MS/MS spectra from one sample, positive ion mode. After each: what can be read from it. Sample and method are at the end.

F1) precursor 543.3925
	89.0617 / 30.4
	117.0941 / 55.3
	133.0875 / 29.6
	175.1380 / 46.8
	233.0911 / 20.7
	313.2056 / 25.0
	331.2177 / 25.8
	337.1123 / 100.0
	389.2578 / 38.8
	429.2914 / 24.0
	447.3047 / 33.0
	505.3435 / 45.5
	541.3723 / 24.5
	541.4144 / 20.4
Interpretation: Low-mass fragments fit 89.0617 C4H9O2+. Commonly read as 89.0617 (polyethylene glycol unit), though other structures fit. No formula scored well. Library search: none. RT = 8.0 min

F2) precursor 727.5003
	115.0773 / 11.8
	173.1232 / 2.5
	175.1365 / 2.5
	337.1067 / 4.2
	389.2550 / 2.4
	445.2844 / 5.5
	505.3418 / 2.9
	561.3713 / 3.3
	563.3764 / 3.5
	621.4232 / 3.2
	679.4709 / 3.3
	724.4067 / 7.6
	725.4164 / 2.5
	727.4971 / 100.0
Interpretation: Low-mass fragments fit 115.0773 C6H11O2+. No formula scored well. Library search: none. RT = 9.4 min

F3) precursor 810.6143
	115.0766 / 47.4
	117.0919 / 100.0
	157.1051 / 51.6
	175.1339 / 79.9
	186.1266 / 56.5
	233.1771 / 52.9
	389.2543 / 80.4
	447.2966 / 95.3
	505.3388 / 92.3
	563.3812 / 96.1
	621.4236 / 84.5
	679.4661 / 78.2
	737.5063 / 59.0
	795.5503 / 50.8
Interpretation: No formula scored well. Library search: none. RT = 9.9 min

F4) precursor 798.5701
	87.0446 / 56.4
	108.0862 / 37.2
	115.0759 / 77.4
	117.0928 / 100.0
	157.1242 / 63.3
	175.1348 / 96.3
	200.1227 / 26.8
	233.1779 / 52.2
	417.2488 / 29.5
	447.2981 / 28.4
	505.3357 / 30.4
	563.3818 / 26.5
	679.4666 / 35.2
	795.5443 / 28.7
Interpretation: Low-mass fragments fit 157.1242 C9H17O2+, 117.0928 C6H13O2+, 87.0446 C4H7O2+. No formula scored well. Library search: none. RT = 9.9 min

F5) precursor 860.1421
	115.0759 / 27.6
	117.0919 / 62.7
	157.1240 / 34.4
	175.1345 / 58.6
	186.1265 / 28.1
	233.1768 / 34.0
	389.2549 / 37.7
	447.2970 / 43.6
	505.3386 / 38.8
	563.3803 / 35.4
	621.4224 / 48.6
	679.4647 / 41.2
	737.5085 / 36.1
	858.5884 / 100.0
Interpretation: No formula scored well. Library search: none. RT = 10.3 min

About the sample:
Species: Homo sapiens
Instrument: maXis
Preparation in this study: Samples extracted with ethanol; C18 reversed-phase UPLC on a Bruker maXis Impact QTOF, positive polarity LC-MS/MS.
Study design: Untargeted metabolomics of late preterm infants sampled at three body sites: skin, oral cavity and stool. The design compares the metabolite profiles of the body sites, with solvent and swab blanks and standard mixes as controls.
Material: oral cavity swab
Clinical group: healthy late preterm infant
Method: C18 RP-UPLC maXis Impact positive mode
